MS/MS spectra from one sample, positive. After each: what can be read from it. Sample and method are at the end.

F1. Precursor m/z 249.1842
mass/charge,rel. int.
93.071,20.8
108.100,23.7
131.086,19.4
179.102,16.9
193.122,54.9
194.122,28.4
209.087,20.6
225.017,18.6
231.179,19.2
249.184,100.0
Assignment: Ion formula probably C16H25O2+. Some main peaks are unassigned, so the spectrum may be mixed. Eluted at 6.3 min.

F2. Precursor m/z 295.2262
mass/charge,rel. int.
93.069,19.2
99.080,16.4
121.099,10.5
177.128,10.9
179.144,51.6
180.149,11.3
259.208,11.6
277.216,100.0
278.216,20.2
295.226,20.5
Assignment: Probably FA 18:3;O, C18H30O3, as [M+H]+. Eluted at 6.4 min.
Assigned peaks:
- m/z 93.069 C7H9+
- m/z 99.080 C6H11O+
- m/z 177.128 C12H17O+
- m/z 179.144 C12H19O+
- m/z 277.216 C18H29O2+
- m/z 295.226 precursor

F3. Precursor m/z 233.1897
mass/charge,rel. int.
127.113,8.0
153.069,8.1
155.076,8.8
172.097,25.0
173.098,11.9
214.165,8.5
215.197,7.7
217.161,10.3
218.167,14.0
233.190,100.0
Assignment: Ion formula probably C16H25O+. This spectrum alone may not be enough to confirm it. Eluted at 6.4 min.

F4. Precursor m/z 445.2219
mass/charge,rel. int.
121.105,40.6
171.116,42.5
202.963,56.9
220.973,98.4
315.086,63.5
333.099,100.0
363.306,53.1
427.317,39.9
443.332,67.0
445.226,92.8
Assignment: C20H38NaO7S+; most likely C20H38O7S as [M+Na]+. No structure assigned. Another ion of the same compound would help confirm this. Eluted at 6.5 min.
Assigned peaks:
- m/z 171.116 C13H15+
- m/z 202.963 C4H4NaO6S+
- m/z 220.973 C4H6NaO7S+
- m/z 315.086 C12H20NaO6S+
- m/z 333.099 C12H22NaO7S+
- m/z 445.226 precursor

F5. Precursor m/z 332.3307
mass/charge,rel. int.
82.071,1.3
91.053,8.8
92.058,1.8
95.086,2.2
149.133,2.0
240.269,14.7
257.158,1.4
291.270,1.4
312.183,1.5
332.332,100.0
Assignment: Tentatively Benzyl-dimethyl-tetradecylammonium, CCCCCCCCCCCCCC[N+](C)(C)Cc1ccccc1 or a related isomer (C23H42N, [M]+). Likely class: Benzene and substituted derivatives. Eluted at 6.5 min.
Assigned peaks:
- m/z 91.053 C7H7+
- m/z 95.086 C7H11+
- m/z 149.133 C11H17+
- m/z 240.269 C16H34N+
- m/z 332.332 precursor
Chance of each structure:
- Benzyl-dimethyl-tetradecylammonium, CCCCCCCCCCCCCC[N+](C)(C)Cc1ccccc1 as [M]+: 0.62
- N-benzylhexadecan-1-amine, CCCCCCCCCCCCCCCCNCc1ccccc1 as [M+H]+: 0.06
- Piptamine(antibiotic), CCCCCCCCCCCCCCCN(C)Cc1ccccc1 as [M+H]+: 0.06
- not listed: 0.26

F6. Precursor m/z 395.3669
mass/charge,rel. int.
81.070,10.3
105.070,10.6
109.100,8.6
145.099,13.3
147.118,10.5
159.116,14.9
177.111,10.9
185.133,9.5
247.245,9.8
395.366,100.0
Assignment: Fragments with one fitting formula: 147.118 C11H15+, 105.070 C8H9+, 81.070 C6H9+. Eluted at 7.4 min.

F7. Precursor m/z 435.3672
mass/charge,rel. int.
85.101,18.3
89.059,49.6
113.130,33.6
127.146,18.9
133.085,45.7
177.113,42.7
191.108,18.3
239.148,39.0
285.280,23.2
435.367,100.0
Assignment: C24H51O6+; most likely C24H50O6 as [M+H]+. No structure assigned. Eluted at 7.7 min.

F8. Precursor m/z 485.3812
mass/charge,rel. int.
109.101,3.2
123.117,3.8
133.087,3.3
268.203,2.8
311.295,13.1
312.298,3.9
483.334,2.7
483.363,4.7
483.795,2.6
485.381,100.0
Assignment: Fragments with one fitting formula: 123.117 C9H15+, 109.101 C8H13+. Eluted at 8.4 min.

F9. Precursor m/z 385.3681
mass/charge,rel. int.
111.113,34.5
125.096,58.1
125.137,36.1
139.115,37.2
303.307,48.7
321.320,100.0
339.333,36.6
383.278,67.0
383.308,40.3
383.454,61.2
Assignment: Unknown. Eluted at 9.1 min.

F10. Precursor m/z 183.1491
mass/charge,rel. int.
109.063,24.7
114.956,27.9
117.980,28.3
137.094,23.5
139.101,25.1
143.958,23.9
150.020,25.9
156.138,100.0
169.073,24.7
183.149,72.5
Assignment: Ion formula probably C10H19N2O+. This spectrum alone may not be enough to confirm it. Eluted at 9.1 min.

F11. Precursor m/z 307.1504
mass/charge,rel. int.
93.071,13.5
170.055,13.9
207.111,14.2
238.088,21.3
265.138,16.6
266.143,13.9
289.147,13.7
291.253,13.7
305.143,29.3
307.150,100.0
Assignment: Mass differences fit C2H2O to 265.138. Fragments with one fitting formula: 93.071 C7H9+. Eluted at 9.5 min.

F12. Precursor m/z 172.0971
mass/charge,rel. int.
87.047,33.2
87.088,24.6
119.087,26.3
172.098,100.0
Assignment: Ion formula probably C8H14NO3+. This scan alone may not settle the call. Eluted at 9.8 min.

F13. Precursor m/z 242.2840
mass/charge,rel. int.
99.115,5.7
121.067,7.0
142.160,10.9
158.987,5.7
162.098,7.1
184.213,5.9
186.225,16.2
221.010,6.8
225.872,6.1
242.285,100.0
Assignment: Ion formula probably C16H36N+. Eluted at 9.9 min.

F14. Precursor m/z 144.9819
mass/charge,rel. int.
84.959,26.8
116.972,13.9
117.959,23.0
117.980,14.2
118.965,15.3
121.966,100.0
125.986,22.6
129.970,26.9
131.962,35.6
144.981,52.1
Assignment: Probably not a sample metabolite as such: iron adduct ion, FeC3H7NO2+. This scan alone may not settle the call. Eluted at 10.0 min.

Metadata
Organism or sample type: Homo sapiens
Acquired on: maXis
Material: house floor surface swab
Dataset: Amazon urbanization skin and environmental samples
